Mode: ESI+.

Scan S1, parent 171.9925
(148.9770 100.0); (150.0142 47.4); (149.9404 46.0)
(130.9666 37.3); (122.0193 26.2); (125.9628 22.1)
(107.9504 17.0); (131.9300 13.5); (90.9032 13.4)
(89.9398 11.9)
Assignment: Likely inorganic or metal-containing ion. It comes off at 477 s.

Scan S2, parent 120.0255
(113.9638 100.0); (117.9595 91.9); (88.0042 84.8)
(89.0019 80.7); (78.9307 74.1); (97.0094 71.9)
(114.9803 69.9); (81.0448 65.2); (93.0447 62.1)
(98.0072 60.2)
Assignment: Likely inorganic or metal-containing ion. This scan alone may not settle the call. It comes off at 466 s.

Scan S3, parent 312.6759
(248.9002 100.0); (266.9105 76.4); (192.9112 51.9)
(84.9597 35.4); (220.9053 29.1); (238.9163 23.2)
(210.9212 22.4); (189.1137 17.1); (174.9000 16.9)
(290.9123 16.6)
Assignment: Likely inorganic or metal-containing ion. It comes off at 471 s.

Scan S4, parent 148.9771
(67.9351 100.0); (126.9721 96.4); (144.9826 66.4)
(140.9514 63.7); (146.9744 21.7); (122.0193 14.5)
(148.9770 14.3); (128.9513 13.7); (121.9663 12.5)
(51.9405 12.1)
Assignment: Likely inorganic or metal-containing ion. It comes off at 479 s.

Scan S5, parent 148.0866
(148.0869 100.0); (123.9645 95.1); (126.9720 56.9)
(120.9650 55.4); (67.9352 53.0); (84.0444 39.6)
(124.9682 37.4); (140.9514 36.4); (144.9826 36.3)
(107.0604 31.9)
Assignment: Tentative composition C8H10N3+. This scan alone may not settle the call. Much of the strong signal is not assigned to this ion. It comes off at 466 s.

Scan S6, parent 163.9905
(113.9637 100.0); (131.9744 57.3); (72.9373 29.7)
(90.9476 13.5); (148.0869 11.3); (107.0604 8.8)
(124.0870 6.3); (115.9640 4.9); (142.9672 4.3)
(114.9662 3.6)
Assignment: Likely inorganic or metal-containing ion. It comes off at 472 s.

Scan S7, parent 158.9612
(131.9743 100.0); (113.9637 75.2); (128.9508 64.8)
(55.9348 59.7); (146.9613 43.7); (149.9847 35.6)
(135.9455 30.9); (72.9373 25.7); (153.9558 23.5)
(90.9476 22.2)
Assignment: Likely inorganic or metal-containing ion. It comes off at 477 s.

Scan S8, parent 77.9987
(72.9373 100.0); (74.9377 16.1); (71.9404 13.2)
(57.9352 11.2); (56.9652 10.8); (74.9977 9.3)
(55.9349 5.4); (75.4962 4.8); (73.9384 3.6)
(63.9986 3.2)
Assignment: Likely inorganic or metal-containing ion. It comes off at 468 s.

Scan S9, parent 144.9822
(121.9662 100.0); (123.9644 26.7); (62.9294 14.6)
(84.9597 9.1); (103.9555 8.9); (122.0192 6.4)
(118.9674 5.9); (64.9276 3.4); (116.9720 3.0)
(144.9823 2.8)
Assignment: Likely inorganic or metal-containing ion. It comes off at 473 s.

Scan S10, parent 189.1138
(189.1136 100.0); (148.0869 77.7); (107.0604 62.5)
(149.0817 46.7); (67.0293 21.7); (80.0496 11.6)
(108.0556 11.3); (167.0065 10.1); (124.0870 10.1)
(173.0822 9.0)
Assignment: Tentative composition C10H13N4+. May be an in-source fragment. It comes off at 464 s.
Fragment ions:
  m/z 67.0293 C3H3N2+ (C7H10N2 lost)
  m/z 80.0496 C5H6N+ (C5H7N3 lost)
  m/z 107.0604 C6H7N2+ (C4H6N2 lost)
  m/z 108.0556 C5H6N3+ (C5H7N lost)
  m/z 124.0870 C6H10N3+ (C4H3N lost)
  m/z 148.0869 C8H10N3+ (C2H3N lost)
  m/z 149.0817 C7H9N4+ (C3H4 lost)
  m/z 173.0822 C9H9N4+ (CH4 lost)
  m/z 189.1136 precursor

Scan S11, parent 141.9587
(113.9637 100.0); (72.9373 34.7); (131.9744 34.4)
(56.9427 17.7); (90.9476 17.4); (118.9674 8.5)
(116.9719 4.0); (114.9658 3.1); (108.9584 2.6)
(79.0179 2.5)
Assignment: Likely inorganic or metal-containing ion. It comes off at 471 s.

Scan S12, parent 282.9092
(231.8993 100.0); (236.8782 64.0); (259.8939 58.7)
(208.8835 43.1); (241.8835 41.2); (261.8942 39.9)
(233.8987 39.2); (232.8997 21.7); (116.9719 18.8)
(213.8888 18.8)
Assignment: Likely inorganic or metal-containing ion. It comes off at 468 s.

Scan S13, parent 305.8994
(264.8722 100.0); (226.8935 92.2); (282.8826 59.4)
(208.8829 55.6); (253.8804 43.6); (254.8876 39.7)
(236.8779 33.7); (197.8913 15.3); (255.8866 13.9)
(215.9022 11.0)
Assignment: Likely inorganic or metal-containing ion. It comes off at 473 s.

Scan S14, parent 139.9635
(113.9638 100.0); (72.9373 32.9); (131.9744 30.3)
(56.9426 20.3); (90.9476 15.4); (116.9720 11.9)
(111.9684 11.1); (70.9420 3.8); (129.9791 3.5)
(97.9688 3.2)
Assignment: Likely inorganic or metal-containing ion. It comes off at 474 s.

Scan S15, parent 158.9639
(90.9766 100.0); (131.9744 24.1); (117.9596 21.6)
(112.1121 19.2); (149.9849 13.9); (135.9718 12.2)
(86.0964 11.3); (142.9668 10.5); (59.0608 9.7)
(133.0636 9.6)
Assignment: Likely inorganic or metal-containing ion. It comes off at 466 s.

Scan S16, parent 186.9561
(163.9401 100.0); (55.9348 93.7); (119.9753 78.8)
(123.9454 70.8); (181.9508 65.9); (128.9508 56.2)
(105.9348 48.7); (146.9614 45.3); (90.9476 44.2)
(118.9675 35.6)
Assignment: Likely inorganic or metal-containing ion. It comes off at 476 s.

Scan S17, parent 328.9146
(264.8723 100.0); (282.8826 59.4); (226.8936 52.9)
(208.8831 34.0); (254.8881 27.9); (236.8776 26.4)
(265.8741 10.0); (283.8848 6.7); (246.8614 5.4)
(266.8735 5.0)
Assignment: Likely inorganic or metal-containing ion. It comes off at 474 s.

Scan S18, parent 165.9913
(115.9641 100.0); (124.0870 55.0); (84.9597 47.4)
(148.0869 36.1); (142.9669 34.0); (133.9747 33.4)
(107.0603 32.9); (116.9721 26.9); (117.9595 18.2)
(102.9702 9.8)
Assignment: Likely inorganic or metal-containing ion. This scan alone may not settle the call. It comes off at 468 s.

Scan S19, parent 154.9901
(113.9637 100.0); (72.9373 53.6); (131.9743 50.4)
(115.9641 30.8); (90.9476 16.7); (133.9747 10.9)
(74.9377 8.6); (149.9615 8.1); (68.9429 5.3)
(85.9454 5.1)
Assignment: Likely inorganic or metal-containing ion. It comes off at 468 s.

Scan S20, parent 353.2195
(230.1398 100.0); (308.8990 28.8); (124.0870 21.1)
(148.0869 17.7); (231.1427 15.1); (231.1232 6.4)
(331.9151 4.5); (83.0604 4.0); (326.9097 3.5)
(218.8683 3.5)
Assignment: Probably not a sample metabolite as such: magnesium adduct ion, MgC13H35N3O4S+. It comes off at 467 s.

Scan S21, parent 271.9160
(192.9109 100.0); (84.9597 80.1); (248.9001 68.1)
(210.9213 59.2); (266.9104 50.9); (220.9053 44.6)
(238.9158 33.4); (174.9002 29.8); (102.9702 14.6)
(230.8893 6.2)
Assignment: Likely inorganic or metal-containing ion. It comes off at 476 s.

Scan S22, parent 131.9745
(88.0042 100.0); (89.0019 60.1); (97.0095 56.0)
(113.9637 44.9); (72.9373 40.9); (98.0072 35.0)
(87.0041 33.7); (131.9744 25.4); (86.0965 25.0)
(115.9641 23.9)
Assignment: Probably not a sample metabolite as such: iron adduct ion, FeC2H6NO2+. It comes off at 473 s.

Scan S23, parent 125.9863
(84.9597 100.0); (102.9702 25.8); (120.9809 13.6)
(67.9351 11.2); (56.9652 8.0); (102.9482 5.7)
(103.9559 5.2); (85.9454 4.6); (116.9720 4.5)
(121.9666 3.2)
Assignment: Likely inorganic or metal-containing ion. It comes off at 471 s.

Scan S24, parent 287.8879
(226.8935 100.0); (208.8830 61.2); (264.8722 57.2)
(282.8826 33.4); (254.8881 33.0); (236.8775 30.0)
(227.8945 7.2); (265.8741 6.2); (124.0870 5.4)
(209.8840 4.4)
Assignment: Likely inorganic or metal-containing ion. It comes off at 472 s.

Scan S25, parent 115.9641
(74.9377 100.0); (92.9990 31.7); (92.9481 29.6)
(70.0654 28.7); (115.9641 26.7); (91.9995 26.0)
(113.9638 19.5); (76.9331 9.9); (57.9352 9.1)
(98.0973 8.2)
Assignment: Probably not a sample metabolite as such: nickel adduct ion, NiC2H4NO+. It comes off at 467 s.

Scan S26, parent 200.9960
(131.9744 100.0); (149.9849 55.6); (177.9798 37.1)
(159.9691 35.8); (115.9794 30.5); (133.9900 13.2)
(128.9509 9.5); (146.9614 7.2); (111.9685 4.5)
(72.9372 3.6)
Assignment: Likely inorganic or metal-containing ion. It comes off at 472 s.

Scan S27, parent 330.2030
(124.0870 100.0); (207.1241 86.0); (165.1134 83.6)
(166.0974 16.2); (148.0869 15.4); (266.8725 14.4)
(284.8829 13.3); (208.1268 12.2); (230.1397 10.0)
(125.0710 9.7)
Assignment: Not annotated. It comes off at 466 s.

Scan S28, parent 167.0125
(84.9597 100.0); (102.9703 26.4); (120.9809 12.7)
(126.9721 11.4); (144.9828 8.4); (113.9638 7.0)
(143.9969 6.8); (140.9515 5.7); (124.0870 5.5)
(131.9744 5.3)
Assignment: Likely inorganic or metal-containing ion. It comes off at 471 s.

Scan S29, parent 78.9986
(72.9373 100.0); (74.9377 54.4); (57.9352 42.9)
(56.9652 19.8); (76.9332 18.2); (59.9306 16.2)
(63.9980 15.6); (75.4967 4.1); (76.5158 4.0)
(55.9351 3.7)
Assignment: Likely inorganic or metal-containing ion. It comes off at 468 s.

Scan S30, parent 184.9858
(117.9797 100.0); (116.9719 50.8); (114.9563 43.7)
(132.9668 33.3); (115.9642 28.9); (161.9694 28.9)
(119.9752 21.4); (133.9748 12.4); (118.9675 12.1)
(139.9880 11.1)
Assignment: Likely inorganic or metal-containing ion. It comes off at 465 s.

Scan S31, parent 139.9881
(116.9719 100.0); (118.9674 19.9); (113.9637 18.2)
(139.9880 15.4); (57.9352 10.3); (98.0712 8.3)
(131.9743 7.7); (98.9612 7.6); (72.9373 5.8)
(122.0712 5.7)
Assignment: Likely inorganic or metal-containing ion. It comes off at 465 s.

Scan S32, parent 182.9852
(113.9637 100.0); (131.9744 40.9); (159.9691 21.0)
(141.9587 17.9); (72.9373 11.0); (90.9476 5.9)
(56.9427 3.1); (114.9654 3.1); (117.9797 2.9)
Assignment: Likely inorganic or metal-containing ion. It comes off at 479 s.

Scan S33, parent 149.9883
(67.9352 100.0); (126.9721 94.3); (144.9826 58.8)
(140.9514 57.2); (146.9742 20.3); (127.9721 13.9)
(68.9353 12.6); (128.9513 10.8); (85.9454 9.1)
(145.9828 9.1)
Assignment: Likely inorganic or metal-containing ion. It comes off at 472 s.

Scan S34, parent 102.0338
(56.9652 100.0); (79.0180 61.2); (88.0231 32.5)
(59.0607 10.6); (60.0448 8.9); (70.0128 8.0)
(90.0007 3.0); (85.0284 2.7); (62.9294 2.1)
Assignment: Not annotated. It comes off at 479 s.

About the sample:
Organism: Mus musculus
Acquired on: Q-Exactive
Preparation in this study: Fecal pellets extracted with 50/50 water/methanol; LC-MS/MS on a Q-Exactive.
Sample metadata: setting: On counter; extract: 50/50 water/methanol; material: feces; medium: high-fat diet; latitude and longitude as deposited: 32.84 N, 117.26 W; cage: 3; time: collection 9; treatment: room air control; dose: 8 weeks; genotype: LDLR knockout
Study: Mouse Fecal Metabolites
Tags: Mouse, Fecal, Feces
Accession: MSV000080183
